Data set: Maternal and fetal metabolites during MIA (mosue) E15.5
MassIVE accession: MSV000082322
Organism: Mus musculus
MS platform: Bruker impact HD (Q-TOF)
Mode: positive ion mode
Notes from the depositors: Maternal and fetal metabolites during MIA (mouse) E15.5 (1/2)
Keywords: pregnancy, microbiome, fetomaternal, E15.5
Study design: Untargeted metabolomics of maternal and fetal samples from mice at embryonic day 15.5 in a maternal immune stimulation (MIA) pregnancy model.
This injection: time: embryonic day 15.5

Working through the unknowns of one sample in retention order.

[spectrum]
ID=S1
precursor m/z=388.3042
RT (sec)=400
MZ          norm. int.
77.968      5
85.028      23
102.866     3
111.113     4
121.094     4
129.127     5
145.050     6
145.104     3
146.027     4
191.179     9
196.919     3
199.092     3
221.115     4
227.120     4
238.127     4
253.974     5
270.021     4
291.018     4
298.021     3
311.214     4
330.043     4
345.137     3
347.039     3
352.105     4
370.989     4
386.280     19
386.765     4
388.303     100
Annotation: Best ion formula, uncertain: C21H42NO5+.

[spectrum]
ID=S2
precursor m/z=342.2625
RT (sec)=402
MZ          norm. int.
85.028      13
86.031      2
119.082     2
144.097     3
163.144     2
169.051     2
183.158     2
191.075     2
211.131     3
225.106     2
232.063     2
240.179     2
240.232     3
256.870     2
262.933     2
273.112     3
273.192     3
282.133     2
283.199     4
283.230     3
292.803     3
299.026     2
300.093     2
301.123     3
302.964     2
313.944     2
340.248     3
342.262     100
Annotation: Composition C19H36NO4+; not identified further. A better scan would help confirm this.

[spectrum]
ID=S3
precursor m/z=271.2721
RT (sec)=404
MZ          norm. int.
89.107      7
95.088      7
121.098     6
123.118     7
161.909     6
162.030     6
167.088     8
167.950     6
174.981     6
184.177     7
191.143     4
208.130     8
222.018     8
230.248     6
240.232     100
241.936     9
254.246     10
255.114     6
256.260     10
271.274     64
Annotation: Likely putrescine-C12:0, CCCCCCCCCCCC(=O)NCCCCN or a close isomer (C16H34N2O, [M+H]+).
Peaks:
- 89.107 = C4H13N2+
- 230.248 = C14H32NO+ (loss of C2H3N)
- 240.232 = C15H30NO+ (loss of CH5N)
- 254.246 = C16H32NO+ (loss of NH3)
- 271.274 = precursor

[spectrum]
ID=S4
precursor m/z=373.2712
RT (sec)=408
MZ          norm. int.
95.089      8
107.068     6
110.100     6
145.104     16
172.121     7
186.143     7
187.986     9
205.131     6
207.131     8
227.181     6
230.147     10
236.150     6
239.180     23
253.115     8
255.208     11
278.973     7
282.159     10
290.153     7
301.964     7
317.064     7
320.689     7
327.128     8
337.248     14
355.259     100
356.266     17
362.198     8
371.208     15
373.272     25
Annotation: Best ion formula, uncertain: C24H37O3+.
Peaks:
- 107.068 = C4H11O3+
- 255.208 = C19H27+
- 337.248 = C24H33O+ (loss of 2 H2O)
- 355.259 = C24H35O2+ (loss of H2O)
- 373.272 = precursor

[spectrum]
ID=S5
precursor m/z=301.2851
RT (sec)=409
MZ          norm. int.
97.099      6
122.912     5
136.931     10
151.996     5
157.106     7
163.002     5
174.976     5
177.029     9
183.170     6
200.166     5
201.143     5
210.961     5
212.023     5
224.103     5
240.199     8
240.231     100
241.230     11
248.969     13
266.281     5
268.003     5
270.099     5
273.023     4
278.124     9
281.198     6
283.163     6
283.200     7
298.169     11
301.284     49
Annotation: Best ion formula, uncertain: C17H37N2O2+.
Peaks:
- 240.231 = C15H30NO+ (loss of C2H7NO)
- 301.284 = precursor
Candidates, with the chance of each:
- lauramidopropyl dimethylamine oxide, CCCCCCCCCCCC(=O)NCCC[N+](C)(C)[O-] as [M+H]+ (0.38)
- N-[3-(2-hydroxyethylamino)propyl]dodecanamide, CCCCCCCCCCCC(=O)NCCCNCCO as [M+H]+ (0.06)
- N-[3-(1-hydroxyethylamino)propyl]dodecanamide, CCCCCCCCCCCC(=O)NCCCNC(C)O as [M+H]+ (0.04)
- 3-(dodecanoylamino)propyl-hydroxy-dimethylazanium, CCCCCCCCCCCC(=O)NCCC[N+](C)(C)O as [M]+ (0.04)
- not listed (0.48)

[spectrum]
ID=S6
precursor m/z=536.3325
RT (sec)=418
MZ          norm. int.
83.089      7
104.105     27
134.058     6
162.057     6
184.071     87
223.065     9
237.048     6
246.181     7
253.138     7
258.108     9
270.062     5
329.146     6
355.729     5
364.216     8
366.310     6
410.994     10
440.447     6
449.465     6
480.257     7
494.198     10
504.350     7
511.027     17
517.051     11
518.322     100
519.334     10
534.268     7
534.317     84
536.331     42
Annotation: Best ion formula, uncertain: C26H51NO8P+.
Peaks:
- 104.105 = C5H14NO+
- 184.071 = C5H15NO4P+
- 258.108 = C8H21NO6P+
- 366.310 = C19H45NO3P+
- 518.322 = C26H49NO7P+ (loss of H2O)
- 536.331 = precursor

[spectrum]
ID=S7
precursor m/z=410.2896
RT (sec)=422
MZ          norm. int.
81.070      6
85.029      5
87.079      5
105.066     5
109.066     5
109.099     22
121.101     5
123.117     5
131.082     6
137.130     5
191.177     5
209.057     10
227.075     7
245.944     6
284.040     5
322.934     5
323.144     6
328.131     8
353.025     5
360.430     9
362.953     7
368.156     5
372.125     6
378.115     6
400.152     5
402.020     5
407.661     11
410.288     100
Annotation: Best ion formula, uncertain: C23H40NO5+.

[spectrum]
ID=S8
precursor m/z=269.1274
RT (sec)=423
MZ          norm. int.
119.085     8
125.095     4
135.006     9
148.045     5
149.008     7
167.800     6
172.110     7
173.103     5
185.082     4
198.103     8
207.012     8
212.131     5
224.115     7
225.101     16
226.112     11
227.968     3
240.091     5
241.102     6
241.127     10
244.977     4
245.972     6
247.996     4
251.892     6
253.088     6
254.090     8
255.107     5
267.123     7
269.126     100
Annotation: C16H17N2O2+; most likely C16H16N2O2 as [M+H]+. No structure assigned.

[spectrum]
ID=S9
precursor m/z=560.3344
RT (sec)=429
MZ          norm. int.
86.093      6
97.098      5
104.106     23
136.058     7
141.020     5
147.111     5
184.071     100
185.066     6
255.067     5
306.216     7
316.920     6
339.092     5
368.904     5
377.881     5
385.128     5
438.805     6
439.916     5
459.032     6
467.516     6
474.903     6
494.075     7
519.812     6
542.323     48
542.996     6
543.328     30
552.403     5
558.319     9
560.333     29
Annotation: C28H51NO8P+; most likely C28H50NO8P as [M+H]+. No structure assigned.
Peaks:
- 104.106 = C5H14NO+
- 136.058 = C4H10NO4+
- 184.071 = C5H15NO4P+
- 306.216 = C15H33NO3P+
- 542.323 = C28H49NO7P+ (loss of H2O)
- 560.333 = precursor

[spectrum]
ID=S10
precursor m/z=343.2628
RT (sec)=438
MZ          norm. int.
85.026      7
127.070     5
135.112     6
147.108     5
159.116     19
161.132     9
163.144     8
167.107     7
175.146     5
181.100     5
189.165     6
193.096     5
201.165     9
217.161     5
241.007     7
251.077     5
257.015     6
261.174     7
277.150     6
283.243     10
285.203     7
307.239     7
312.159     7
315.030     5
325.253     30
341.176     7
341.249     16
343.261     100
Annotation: Best ion formula, uncertain: C23H35O2+.

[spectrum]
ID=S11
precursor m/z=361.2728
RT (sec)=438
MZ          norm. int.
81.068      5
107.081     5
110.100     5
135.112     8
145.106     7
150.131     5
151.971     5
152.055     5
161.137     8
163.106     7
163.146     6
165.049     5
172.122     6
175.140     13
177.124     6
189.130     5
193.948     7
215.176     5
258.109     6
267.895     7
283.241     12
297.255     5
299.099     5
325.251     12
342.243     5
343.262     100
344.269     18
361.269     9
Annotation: C23H37O3+; most likely C23H36O3 as [M+H]+. No structure assigned.
Peaks:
- 81.068 = C6H9+
- 163.146 = C12H19+
- 283.241 = C21H31+ (loss of C2H6O3)
- 297.255 = C22H33+ (loss of CH2O2 + H2O)
- 325.251 = C23H33O+ (loss of 2 H2O)
- 343.262 = C23H35O2+ (loss of H2O)
- 361.269 = precursor

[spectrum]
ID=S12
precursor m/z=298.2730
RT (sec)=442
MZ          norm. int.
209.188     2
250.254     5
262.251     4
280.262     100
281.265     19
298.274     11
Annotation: A weak lead: SPB 18:2;O2, C18H35NO2, [M+H]+.
Peaks:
- 280.262 = C18H34NO+ (loss of H2O)
- 298.274 = precursor

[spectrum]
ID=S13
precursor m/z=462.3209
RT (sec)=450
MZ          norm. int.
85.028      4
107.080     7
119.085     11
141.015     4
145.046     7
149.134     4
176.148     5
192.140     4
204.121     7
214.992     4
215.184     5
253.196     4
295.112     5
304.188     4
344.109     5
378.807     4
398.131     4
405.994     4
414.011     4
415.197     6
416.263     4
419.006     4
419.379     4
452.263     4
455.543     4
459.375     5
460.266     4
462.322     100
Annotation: By mass alone: 119.085 C9H11+, 107.080 C3H11N2O2+, 85.028 C4H5O2+.

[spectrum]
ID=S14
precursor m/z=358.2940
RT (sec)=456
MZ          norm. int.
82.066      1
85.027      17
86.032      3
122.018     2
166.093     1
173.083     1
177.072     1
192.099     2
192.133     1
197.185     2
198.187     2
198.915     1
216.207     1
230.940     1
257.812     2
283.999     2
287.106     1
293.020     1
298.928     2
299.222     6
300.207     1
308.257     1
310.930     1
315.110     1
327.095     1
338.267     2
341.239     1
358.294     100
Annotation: Best ion formula, uncertain: C20H40NO4+. Likely class: Fatty Acyls.
Peaks:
- 82.066 = C5H8N+
- 85.027 = C4H5O2+
- 299.222 = C17H31O4+ (loss of C3H9N)
- 308.257 = C19H34NO2+ (loss of CH6O2)
- 358.294 = precursor

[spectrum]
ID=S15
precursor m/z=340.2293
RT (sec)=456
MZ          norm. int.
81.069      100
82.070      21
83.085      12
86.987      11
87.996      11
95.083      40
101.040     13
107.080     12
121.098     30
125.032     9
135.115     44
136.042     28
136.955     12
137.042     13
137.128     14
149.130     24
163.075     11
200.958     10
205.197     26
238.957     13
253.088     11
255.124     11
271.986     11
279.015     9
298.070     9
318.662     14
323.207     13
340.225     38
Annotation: C19H34NO2S+; most likely C19H33NO2S as [M+H]+. No structure assigned.
Peaks:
- 81.069 = C6H9+
- 83.085 = C6H11+
- 101.040 = C5H9S+
- 135.115 = C10H15+
- 136.042 = C4H10NO2S+
- 137.042 = C8H9S+
- 149.130 = C11H17+
- 163.075 = C10H11O2+
- 340.225 = precursor
Candidates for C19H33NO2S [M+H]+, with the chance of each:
- S-[(2E,6E)-farnesyl]-cysteine methyl ester, COC(=O)C(N)CSCC=C(C)CCC=C(C)CCC=C(C)C (0.21)
- CC(C)=CCCC(C)=CCCC(C)=CCSCCC(N)C(=O)O (0.03)
- not listed (0.76)

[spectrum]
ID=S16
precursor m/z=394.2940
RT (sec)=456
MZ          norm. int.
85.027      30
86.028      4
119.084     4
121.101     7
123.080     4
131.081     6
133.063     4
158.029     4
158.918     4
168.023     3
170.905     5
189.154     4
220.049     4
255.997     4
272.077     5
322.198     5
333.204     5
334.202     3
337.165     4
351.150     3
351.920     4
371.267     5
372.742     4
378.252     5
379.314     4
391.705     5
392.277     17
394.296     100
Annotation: Best ion formula, uncertain: C23H40NO4+.

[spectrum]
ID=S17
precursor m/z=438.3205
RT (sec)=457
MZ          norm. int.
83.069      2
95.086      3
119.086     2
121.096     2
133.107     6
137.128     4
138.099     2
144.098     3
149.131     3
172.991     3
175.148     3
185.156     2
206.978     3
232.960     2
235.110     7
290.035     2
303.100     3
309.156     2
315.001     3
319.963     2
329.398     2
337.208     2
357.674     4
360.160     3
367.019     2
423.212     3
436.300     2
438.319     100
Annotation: Best ion formula, uncertain: C25H44NO5+.

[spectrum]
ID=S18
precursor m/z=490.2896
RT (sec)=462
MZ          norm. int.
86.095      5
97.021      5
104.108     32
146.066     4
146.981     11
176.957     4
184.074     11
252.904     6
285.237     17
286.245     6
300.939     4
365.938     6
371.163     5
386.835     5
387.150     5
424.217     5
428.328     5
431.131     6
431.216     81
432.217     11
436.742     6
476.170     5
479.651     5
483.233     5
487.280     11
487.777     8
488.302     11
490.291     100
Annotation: A weak lead: LPC 14:0, C22H46NO7P, [M+Na]+.
Peaks:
- 86.095 = C5H12N+
- 146.981 = C2H5NaO4P+
- 184.074 = C12H10NO+
- 431.216 = C19H37NaO7P+ (loss of C3H9N)
- 490.291 = precursor

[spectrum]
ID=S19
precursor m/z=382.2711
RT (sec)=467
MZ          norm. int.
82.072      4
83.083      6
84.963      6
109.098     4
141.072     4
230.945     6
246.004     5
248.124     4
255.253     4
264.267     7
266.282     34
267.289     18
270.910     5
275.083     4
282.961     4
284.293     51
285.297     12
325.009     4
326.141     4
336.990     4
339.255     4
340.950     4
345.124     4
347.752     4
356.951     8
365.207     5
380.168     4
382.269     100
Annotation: A weak lead: SPBP 18:0;O2, C18H40NO5P, [M+H]+.
